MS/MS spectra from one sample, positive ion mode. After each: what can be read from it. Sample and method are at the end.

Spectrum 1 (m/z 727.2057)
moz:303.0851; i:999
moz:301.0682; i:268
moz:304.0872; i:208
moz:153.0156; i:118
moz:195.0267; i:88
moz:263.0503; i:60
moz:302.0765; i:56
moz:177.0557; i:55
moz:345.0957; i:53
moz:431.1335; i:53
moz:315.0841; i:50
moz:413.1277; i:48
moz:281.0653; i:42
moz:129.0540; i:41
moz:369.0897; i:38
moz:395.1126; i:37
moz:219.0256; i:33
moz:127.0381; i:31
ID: Ion formula probably C32H39O19+. Confidence 0.69. Retention 4.2 min.
Annotated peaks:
129.0540: C6H9O3+
195.0267: C9H7O5+
281.0653: C13H13O7+
301.0682: C16H13O6+
303.0851: C16H15O6+
315.0841: C17H15O6+
345.0957: C18H17O7+
413.1277: C15H25O13+

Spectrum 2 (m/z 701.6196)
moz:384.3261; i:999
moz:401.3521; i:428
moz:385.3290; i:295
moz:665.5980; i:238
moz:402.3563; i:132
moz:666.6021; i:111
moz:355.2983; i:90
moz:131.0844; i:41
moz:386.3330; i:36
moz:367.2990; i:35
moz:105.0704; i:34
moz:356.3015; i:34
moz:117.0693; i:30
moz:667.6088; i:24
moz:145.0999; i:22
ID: Ion formula probably C44H81N2O4+. Likely class: Fatty Acyls. Confidence 0.67. Retention 9.6 min.
Candidates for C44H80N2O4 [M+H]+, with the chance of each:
CCCCCCC(O)CCCCCCCCCCC(=O)NCc1cccc(CNC(=O)CCCCCCCCCCC(O)CCCCCC)c1: 0.28
CCCCCCC(O)CCCCCCCCCCC(=O)NCc1ccc(CNC(=O)CCCCCCCCCCC(O)CCCCCC)cc1: 0.17
CCCCCCCC(O)CCCCCCCCCC(=O)NCc1cccc(CNC(=O)CCCCCCCCCC(O)CCCCCCC)c1: 0.03
none of these: 0.52
Annotated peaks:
131.0844: C10H11+
355.2983: C25H39O+
384.3261: C26H42NO+
401.3521: C26H45N2O+
665.5980: C44H77N2O2+ (2 H2O lost)

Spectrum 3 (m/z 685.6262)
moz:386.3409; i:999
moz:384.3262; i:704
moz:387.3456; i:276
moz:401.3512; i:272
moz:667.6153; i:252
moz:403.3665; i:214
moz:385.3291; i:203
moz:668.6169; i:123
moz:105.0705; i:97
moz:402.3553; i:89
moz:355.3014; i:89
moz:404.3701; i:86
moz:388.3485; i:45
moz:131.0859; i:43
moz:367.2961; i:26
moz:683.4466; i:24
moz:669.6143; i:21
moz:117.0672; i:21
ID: Ion formula probably C44H81N2O3+. Confidence 0.59. Retention 11.1 min.
Candidates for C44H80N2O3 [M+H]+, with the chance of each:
CCCCCCCCCCCCCCCCCC(=O)NCc1cccc(CNC(=O)CCCCCCCCCCC(O)CCCCCC)c1: 0.26
none of these: 0.74
Annotated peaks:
131.0859: C10H11+
384.3262: C26H42NO+
386.3409: C26H44NO+
401.3512: C26H45N2O+
403.3665: C26H47N2O+

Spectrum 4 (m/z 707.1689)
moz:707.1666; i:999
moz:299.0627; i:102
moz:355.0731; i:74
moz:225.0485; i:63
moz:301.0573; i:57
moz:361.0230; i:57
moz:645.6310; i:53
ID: Reads as siloxane background ion. This scan alone may not settle the call. Confidence 0.93. Retention 10.0 min.

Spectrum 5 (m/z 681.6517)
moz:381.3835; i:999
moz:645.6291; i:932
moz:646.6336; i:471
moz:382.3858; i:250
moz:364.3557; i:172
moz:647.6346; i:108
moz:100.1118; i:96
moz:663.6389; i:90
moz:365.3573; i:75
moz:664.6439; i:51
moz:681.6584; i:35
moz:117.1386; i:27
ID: Tentatively CCCCCCC(O)CCCCCCCCCCC(=O)NCCCCCCNC(=O)CCCCCCCCCCC(O)CCCCCC or a related isomer (C42H84N2O4, [M+H]+). Likely class: Fatty Acyls. Confidence 0.51. Retention 9.6 min.
Candidates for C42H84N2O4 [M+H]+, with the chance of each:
CCCCCCC(O)CCCCCCCCCCC(=O)NCCCCCCNC(=O)CCCCCCCCCCC(O)CCCCCC: 0.51
CCCCCCCCC(O)CCCCCCCCC(=O)NCCCCCCNC(=O)CCCCCCCCC(O)CCCCCCCC: 0.04
none of these: 0.45
Annotated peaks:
100.1118: C6H14N+
364.3557: C24H46NO+
381.3835: C24H49N2O+
645.6291: C42H81N2O2+ (2 H2O lost)
663.6389: C42H83N2O3+ (H2O lost)

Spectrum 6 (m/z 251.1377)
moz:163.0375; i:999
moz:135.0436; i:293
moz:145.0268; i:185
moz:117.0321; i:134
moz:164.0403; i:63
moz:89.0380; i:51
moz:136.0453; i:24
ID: [M+H]+ of C13H18N2O3, probably Caffeoyl putrescin, NCCCCNC(=O)C=Cc1ccc(O)c(O)c1. Confidence 0.88. Retention 0.8 min.
Candidates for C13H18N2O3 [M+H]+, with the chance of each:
Caffeoyl putrescin, NCCCCNC(=O)C=Cc1ccc(O)c(O)c1: 0.88
none of these: 0.12
Annotated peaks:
89.0380: C7H5+ (C6H14N2O3 lost)
117.0321: C8H5O+ (C5H14N2O2 lost)
135.0436: C8H7O2+ (C5H12N2O lost)
163.0375: C9H7O3+ caffeoyl acylium

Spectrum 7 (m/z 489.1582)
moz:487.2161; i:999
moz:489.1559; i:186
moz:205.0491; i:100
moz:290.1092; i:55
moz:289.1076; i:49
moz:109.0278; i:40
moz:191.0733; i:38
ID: Ion formula probably C19H30NaO13+. This ion alone may not settle the call. Much of the strong signal is not assigned to this ion. Retention 3.9 min.

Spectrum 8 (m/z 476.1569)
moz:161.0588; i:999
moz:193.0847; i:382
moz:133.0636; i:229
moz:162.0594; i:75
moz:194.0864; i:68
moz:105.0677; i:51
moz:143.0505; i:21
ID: Ion formula probably C20H30NO10S+. Confidence 0.69. Retention 1.6 min.
Annotated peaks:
133.0636: C9H9O+
161.0588: C10H9O2+
193.0847: C11H13O3+

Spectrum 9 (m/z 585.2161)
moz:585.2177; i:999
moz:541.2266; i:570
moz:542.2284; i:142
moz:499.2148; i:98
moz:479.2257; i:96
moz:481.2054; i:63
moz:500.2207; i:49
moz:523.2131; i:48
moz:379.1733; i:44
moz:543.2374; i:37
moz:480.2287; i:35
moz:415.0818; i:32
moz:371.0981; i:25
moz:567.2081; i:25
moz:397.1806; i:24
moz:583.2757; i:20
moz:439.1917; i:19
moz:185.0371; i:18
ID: Precursor loses CO2 to 541.2266, C3H2O3 to 499.2148. Retention 4.6 min.

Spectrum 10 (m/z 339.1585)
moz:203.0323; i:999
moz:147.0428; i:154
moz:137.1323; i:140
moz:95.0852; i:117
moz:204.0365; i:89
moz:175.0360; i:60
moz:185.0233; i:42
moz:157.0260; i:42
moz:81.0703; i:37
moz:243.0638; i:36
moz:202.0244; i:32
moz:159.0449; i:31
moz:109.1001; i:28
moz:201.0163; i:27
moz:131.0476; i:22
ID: [M+H]+ of C21H22O4; probably 8-geranyloxypsoralen, CC(C)=CCCC(C)=CCOc1c2occc2cc2ccc(=O)oc12 or a near isomer. Likely class: Coumarins and derivatives. Confidence 0.71. Retention 7.7 min.
Candidates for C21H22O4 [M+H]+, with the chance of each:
8-geranyloxypsoralen, CC(C)=CCCC(C)=CCOc1c2occc2cc2ccc(=O)oc12: 0.26
CC1=C(COc2c3occc3cc3ccc(=O)oc23)CC(C)(C)CC1: 0.08
none of these: 0.66
Annotated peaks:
95.0852: C7H11+
137.1323: C10H17+
147.0428: C9H7O2+ (C12H16O2 lost)
203.0323: C11H7O4+ (C10H16 lost)

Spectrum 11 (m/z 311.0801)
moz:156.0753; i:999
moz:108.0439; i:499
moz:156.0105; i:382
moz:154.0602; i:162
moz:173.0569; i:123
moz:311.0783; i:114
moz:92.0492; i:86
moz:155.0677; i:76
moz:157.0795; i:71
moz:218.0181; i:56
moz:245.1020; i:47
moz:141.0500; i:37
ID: [M+H]+ of C12H14N4O4S, probably Sulfadimethoxine, COc1cc(NS(=O)(=O)c2ccc(N)cc2)nc(OC)n1. Likely class: Benzene and substituted derivatives. Confidence 0.78. Retention 4.4 min.
Candidates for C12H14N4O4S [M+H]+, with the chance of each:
Sulfadimethoxine, COc1cc(NS(=O)(=O)c2ccc(N)cc2)nc(OC)n1: 0.78
sulphamoprine, COc1cc(OC)nc(NS(=O)(=O)c2ccc(N)cc2)n1: 0.09
Sulfadoxine, COc1ncnc(NS(=O)(=O)c2ccc(N)cc2)c1OC: 0.05
none of these: 0.08
Annotated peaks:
92.0492: C6H6N+
108.0439: C6H6NO+
154.0602: C6H8N3O2+ (C6H7NO2S lost)
156.0105: C6H6NO2S+ (C6H9N3O2 lost)
156.0753: C6H10N3O2+ (C6H5NO2S lost)
173.0569: C9H7N3O+•
245.1020: C12H13N4O2+ (H2O2S lost)
311.0783: C12H15N4O4S+ (precursor)

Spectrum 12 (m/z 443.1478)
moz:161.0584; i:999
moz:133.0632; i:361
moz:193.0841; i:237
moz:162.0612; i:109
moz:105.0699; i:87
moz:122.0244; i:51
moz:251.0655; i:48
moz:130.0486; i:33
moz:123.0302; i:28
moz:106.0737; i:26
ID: C19H27N2O8S+; most likely C19H26N2O8S as [M+H]+. No structure assigned. Confidence 0.88. Retention 3.6 min.
Candidates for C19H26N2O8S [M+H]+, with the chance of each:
N-gamma-glutamyl-S-sinapyl-cysteine, COc1cc(C=CCSCC(NC(=O)CCC(N)C(=O)O)C(=O)O)cc(OC)c1O: 0.27
none of these: 0.73
Annotated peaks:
105.0699: C8H9+
133.0632: C9H9O+
161.0584: C10H9O2+
193.0841: C11H13O3+
251.0655: C11H11N2O5+ (C8H16O3S lost)

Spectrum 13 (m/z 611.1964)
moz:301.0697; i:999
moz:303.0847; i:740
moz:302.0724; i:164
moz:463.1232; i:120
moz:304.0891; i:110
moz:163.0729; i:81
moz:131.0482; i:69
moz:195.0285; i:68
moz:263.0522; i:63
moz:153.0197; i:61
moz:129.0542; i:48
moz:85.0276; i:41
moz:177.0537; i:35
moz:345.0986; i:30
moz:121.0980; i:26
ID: [M+H]+ of C28H34O15; probably Hesperidin, COc1ccc(C2CC(=O)c3c(O)cc(OC4OC(COC5OC(C)C(O)C(O)C5O)C(O)C(O)C4O)cc3O2)cc1O or a near isomer. Confidence 0.88. Retention 4.2 min.
Candidates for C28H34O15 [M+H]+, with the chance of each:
Hesperidin, COc1ccc(C2CC(=O)c3c(O)cc(OC4OC(COC5OC(C)C(O)C(O)C5O)C(O)C(O)C4O)cc3O2)cc1O: 0.43
Neohesperidin, COc1ccc(C2CC(=O)c3c(O)cc(OC4OC(CO)C(O)C(O)C4OC4OC(C)C(O)C(O)C4O)cc3O2)cc1O: 0.11
none of these: 0.46
Annotated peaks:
85.0276: C4H5O2+
129.0542: C6H9O3+
131.0482: C9H7O+
195.0285: C9H7O5+
263.0522: C13H11O6+
301.0697: C16H13O6+
303.0847: C16H15O6+
463.1232: C22H23O11+ (C6H12O4 lost)

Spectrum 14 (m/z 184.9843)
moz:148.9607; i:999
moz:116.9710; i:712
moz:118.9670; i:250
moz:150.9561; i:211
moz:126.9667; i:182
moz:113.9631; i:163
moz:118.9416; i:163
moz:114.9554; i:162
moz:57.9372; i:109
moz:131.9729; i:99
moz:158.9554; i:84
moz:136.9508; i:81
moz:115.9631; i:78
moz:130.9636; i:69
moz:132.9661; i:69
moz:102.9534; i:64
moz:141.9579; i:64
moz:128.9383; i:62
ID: Reads as inorganic or metal-containing ion. Confidence 0.80. Retention 13.2 min.

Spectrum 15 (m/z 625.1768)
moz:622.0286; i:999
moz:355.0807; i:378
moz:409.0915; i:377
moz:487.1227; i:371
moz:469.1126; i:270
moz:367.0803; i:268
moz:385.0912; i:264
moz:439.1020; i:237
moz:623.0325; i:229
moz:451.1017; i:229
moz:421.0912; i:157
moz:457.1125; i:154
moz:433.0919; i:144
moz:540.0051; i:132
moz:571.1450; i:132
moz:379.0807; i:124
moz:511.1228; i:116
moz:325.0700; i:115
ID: Composition C28H33O16+; not identified further. Confidence 1.00. Retention 3.5 min.
Annotated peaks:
325.0700: C18H13O6+
355.0807: C19H15O7+
367.0803: C20H15O7+
385.0912: C20H17O8+
433.0919: C17H21O13+ (C11H12O3 lost)
439.1020: C16H23O14+ (C12H10O2 lost)
451.1017: C17H23O14+ (C11H10O2 lost)
469.1126: C17H25O15+ (C11H8O lost)
571.1450: C28H27O13+ (3 H2O lost)

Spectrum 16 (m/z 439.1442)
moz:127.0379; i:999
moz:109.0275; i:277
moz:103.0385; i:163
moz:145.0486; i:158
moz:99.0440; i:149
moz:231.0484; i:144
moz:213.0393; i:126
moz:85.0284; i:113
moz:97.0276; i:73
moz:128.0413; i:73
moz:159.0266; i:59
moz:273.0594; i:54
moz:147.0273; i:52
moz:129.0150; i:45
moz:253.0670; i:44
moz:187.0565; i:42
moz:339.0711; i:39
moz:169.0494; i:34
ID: C17H27O13+; most likely C17H26O13 as [M+H]+. No structure assigned. Likely class: Saccharolipids. Confidence 0.82. Retention 2.6 min.
Annotated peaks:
85.0284: C4H5O2+
97.0276: C5H5O2+
99.0440: C5H7O2+
103.0385: C4H7O3+
109.0275: C6H5O2+
127.0379: C6H7O3+
145.0486: C6H9O4+
147.0273: C5H7O5+
159.0266: C6H7O5+
213.0393: C9H9O6+
231.0484: C9H11O7+
273.0594: C11H13O8+ (C6H14O5 lost)

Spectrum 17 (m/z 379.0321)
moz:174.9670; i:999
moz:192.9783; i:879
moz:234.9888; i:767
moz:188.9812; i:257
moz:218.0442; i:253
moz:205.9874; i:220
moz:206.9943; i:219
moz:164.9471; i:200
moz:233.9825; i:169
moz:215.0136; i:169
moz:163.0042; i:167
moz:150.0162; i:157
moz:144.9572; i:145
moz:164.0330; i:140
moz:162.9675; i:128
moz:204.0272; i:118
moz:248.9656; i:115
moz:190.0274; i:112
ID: Reads as inorganic or metal-containing ion. Confidence 0.80. Retention 0.6 min.

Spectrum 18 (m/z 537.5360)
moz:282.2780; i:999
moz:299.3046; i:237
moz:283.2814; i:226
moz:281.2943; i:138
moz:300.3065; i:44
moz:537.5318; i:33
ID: Tentatively N-[2-(hexadecanoylamino)ethyl]hexadecanamide, CCCCCCCCCCCCCCCC(=O)NCCNC(=O)CCCCCCCCCCCCCCC or a related isomer (C34H68N2O2, [M+H]+). Likely class: Fatty Acyls. Confidence 0.68. Retention 12.0 min.
Candidates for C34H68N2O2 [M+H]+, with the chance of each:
N-[2-(hexadecanoylamino)ethyl]hexadecanamide, CCCCCCCCCCCCCCCC(=O)NCCNC(=O)CCCCCCCCCCCCCCC: 0.68
none of these: 0.32
Annotated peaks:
281.2943: C18H37N2+
282.2780: C18H36NO+
299.3046: C18H39N2O+
537.5318: C34H69N2O2+ (precursor)

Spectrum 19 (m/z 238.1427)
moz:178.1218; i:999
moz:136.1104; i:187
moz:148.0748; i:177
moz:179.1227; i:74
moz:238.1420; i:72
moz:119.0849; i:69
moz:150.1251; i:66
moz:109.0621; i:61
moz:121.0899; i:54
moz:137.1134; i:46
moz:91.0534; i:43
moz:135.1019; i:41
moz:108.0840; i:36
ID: C13H20NO3+; most likely C13H19NO3 as [M+H]+. No structure assigned. Confidence 0.88. Retention 5.5 min.
Annotated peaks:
91.0534: C7H7+ (C6H13NO3 lost)
119.0849: C9H11+ (C4H9NO3 lost)
135.1019: C6H15O3+ (C7H5N lost)
136.1104: C9H14N+ (C4H6O3 lost)
148.0748: C9H10NO+ (C4H10O2 lost)
178.1218: C11H16NO+ (C2H4O2 lost)
238.1420: C13H20NO3+ (precursor)

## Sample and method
Source given for the study: food metagenome
Acquired on: maXis
Material: food
Method: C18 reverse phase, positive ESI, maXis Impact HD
Extract: ethanol-water
Title: GFOP - Food - Plate1-26;28
